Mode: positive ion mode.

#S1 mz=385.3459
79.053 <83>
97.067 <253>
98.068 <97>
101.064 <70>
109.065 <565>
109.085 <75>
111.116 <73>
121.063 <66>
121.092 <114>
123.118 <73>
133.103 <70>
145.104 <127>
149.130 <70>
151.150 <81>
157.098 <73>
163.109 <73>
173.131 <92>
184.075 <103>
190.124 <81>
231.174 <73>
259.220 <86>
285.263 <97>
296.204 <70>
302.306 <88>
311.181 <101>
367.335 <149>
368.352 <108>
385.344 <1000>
The ion is C27H45O+. Observed at 10.1 min.

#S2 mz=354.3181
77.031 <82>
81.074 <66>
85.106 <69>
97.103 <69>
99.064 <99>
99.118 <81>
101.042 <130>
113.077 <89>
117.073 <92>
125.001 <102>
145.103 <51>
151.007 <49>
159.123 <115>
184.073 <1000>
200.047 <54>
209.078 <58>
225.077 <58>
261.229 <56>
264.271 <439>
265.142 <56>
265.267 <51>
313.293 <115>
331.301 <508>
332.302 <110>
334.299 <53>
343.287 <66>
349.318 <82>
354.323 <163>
No confident match or formula. Observed at 10.1 min.

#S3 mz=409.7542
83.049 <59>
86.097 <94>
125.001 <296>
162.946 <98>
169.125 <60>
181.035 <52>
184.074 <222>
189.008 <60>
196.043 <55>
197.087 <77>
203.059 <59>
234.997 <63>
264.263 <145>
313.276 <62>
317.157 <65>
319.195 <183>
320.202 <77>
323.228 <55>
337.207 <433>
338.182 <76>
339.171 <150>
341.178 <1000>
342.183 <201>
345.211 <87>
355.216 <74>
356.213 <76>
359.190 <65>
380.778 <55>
Not annotated. Observed at 9.9 min.

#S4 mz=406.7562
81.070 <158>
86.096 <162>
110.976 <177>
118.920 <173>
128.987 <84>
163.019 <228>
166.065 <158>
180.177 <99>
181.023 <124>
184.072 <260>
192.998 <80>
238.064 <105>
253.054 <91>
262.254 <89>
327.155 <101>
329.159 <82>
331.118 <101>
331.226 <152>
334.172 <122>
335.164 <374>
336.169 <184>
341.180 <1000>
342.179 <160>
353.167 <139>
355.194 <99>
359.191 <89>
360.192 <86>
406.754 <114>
Unknown. Observed at 9.7 min.

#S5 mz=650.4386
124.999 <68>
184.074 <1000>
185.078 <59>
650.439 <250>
A weak lead: PC 25:1;O, C33H64NO9P, [M+H]+. Observed at 9.6 min.
Fragment ions: 124.999 C2H6O4P+ | 184.074 C5H15NO4P+

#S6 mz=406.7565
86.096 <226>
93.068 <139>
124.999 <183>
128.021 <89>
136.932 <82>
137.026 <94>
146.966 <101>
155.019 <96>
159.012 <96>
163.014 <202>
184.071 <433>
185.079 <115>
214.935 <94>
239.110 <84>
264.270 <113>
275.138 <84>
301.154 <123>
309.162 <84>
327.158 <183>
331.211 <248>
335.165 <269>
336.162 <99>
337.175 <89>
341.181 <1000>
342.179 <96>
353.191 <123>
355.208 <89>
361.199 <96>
No annotation. Observed at 9.5 min.

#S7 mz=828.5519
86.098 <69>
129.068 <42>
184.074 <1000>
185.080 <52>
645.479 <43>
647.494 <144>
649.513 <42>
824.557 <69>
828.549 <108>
Probably PC 40:9, C48H78NO8P, as [M+H]+. Observed at 9.8 min.
Fragment ions: 184.074 C5H15NO4P+ | 828.549 C48H79NO8P+ precursor

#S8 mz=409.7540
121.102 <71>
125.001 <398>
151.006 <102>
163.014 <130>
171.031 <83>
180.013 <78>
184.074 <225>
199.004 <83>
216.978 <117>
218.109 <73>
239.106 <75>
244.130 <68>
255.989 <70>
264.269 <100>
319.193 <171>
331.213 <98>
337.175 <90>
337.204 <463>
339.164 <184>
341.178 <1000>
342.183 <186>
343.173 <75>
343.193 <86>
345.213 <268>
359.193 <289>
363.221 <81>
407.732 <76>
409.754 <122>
No confident match or formula. Observed at 9.9 min.

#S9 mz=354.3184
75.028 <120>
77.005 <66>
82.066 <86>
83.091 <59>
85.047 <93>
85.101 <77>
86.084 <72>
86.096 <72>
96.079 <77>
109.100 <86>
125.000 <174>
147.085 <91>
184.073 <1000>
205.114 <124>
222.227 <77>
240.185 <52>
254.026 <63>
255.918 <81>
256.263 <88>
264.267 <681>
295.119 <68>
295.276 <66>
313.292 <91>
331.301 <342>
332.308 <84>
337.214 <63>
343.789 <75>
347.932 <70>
Unknown. Observed at 9.5 min.

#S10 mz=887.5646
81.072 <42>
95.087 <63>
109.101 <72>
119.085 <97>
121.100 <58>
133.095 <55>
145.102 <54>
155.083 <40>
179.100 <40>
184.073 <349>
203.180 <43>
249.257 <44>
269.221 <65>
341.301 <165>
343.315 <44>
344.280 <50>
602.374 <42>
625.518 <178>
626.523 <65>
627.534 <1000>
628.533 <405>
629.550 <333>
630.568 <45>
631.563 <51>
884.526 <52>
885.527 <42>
No annotation. Observed at 9.7 min.

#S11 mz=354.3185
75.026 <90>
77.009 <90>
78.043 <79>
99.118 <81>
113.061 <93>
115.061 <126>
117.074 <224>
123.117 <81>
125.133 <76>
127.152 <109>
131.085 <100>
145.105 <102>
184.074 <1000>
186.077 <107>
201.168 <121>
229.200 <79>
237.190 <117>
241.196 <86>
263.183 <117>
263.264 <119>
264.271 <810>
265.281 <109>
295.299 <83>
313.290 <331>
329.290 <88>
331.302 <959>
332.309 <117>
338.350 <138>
Unassigned. Observed at 10.1 min.

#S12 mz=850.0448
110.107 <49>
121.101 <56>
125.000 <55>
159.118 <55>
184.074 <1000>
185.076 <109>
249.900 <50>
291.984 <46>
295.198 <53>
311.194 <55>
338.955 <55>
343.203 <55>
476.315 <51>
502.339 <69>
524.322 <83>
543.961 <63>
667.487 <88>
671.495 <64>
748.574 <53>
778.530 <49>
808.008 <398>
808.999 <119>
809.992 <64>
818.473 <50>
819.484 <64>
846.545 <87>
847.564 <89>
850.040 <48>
Not annotated. Observed at 9.6 min.

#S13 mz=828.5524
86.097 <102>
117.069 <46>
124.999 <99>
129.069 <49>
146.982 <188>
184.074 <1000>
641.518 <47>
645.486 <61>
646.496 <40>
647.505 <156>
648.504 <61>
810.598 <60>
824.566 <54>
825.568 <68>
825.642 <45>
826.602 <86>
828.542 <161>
Ion formula probably C48H79NO8P+. Likely class: Glycerophospholipids. Observed at 9.5 min.
Fragment ions: 86.097 C5H12N+ | 117.069 C9H9+ | 124.999 C2H6O4P+ | 129.069 C10H9+ | 184.074 C5H15NO4P+ | 647.505 C43H67O4+

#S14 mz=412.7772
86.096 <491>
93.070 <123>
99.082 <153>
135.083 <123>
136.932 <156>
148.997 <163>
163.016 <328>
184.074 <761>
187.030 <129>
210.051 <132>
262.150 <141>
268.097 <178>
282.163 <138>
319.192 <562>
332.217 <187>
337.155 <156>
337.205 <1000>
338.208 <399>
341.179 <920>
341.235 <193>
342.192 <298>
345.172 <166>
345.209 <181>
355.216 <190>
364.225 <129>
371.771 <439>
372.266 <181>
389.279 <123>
Unassigned. Observed at 9.7 min.

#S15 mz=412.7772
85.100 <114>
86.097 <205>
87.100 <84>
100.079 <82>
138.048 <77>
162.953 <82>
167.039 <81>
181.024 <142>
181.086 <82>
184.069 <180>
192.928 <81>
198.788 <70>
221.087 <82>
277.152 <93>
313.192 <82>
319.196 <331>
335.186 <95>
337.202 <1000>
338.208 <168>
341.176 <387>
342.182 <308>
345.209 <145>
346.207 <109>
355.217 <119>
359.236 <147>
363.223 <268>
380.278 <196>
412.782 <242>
Not annotated. Observed at 9.7 min.

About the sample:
Mass spectrometer: maXis 4G
Study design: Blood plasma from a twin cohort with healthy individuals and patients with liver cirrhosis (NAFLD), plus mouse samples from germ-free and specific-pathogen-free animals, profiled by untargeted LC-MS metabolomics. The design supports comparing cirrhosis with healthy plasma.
Run type: blank
Data set: Nobel twin study blood plasma
Keywords: blood, serum, twins, NAFLD, Cirrhosis
